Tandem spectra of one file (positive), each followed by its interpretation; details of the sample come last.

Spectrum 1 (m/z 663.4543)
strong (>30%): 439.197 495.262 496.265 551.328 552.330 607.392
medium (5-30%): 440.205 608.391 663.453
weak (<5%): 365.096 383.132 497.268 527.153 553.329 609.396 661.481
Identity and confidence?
Composition C42H64O4P+; not identified further. A better scan would help confirm this. Elutes at 8.5 min.

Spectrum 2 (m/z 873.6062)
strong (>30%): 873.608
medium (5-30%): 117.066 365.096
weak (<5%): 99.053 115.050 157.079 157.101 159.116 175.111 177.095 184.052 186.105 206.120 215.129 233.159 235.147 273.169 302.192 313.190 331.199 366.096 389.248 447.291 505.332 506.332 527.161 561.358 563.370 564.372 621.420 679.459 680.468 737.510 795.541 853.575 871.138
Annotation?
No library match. Formula: undetermined. Small ions: 157.101 C12H13+, 117.066 C4H9N2O2+, 115.050 C4H7N2O2+. Elutes at 7.5 min.

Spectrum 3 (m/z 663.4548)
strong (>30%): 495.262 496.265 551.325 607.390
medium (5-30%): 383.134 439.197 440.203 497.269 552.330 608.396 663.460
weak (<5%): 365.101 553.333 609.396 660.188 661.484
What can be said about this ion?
Composition C42H64O4P+; not identified further. A better scan would help confirm this. Elutes at 8.5 min.

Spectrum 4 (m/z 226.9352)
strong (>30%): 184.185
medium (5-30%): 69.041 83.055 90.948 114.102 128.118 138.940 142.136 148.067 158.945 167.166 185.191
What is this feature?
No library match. Formula: undetermined. Elutes at 9.3 min.

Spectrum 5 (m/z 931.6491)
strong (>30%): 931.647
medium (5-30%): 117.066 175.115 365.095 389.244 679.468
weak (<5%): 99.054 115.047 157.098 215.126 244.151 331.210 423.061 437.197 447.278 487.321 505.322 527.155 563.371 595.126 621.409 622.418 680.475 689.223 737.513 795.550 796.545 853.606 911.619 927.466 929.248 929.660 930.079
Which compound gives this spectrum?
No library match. Formula: undetermined. Small ions: 117.066 C4H9N2O2+, 99.054 C4H7N2O+. Elutes at 7.8 min.

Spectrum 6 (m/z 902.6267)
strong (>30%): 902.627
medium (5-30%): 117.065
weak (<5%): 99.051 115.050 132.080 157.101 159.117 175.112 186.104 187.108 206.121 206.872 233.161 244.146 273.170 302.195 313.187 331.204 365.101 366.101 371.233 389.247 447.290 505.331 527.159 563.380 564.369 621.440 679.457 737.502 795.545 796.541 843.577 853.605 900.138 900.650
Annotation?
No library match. Formula: undetermined. Small ions: 159.117 C12H15+, 157.101 C12H13+, 117.065 C4H9N2O2+, 115.050 C4H7N2O2+. Elutes at 7.7 min.

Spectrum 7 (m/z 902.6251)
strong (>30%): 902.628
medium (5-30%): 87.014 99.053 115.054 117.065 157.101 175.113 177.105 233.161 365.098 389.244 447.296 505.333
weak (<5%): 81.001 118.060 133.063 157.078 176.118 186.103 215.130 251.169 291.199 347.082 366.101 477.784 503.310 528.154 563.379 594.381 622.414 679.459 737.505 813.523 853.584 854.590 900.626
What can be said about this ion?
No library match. Formula: undetermined. Small ions: 157.101 C12H13+, 117.065 C4H9N2O2+, 115.054 C9H7+. Elutes at 7.6 min.

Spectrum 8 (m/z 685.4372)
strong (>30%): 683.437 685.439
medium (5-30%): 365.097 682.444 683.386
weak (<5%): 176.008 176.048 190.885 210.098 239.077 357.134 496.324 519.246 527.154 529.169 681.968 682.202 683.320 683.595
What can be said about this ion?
Ion formula probably C42H63NaO4P+. This ion alone may not settle the call. Elutes at 8.3 min.

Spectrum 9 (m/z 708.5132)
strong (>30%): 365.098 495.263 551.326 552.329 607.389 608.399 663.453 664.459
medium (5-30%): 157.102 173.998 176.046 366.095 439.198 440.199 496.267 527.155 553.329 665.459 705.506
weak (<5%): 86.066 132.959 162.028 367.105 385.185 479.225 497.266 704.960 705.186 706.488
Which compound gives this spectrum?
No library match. Formula: undetermined. Losses from the precursor: C2H7N to 663.453. Small ions: 157.102 C12H13+. Elutes at 8.4 min.

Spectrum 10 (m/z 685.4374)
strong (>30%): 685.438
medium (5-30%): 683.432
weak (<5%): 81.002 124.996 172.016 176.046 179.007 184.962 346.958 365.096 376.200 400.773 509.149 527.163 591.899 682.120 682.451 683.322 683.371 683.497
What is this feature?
Ion formula probably C42H63NaO4P+. This ion alone may not settle the call. Elutes at 8.4 min.

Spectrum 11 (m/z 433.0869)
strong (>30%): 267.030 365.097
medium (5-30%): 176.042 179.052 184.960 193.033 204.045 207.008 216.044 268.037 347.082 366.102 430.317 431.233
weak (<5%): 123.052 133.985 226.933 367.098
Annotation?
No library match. Formula: undetermined. Elutes at 8.6 min.

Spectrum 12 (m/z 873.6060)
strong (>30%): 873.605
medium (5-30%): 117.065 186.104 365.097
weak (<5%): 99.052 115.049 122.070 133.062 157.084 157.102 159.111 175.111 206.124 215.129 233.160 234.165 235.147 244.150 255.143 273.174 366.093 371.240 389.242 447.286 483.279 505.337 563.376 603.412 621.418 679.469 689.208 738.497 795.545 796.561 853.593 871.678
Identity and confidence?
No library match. Formula: undetermined. Small ions: 117.065 C4H9N2O2+, 115.049 C4H7N2O2+. Elutes at 7.4 min.

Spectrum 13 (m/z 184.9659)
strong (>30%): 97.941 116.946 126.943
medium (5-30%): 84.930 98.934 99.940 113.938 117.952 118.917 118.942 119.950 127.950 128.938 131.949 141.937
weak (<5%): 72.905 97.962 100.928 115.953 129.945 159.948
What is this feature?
Reads as inorganic or metal-containing ion. Elutes at 9.6 min.

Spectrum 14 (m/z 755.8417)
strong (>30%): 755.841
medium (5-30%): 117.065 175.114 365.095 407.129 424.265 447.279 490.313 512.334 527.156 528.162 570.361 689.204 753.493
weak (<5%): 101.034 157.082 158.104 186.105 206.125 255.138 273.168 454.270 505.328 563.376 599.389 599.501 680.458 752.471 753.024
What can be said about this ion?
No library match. Formula: undetermined. Small ions: 117.065 C4H9N2O2+, 101.034 C3H5N2O2+. Elutes at 7.9 min.

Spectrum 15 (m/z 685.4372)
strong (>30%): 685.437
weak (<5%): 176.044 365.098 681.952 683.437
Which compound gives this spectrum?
Ion formula probably C42H63NaO4P+. This ion alone may not settle the call. Elutes at 8.4 min.

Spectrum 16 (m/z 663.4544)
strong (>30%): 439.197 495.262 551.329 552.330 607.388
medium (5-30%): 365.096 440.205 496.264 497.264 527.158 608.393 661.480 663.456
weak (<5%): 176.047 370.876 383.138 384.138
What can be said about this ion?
Composition C42H64O4P+; not identified further. A better scan would help confirm this. Elutes at 8.4 min.

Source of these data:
Organism: Amycolatopsis sp. AA4
Acquired on: impact HD
Sample metadata: genome: CP024894; method: C18 reversed phase, positive ESI, Q-TOF (impact HD); extract: 50% methanol in water; medium: ISP2 agar; time: 4 days; strain: AA4
Data set: Amycolatopsis sp AA4 - small dataset
Accession: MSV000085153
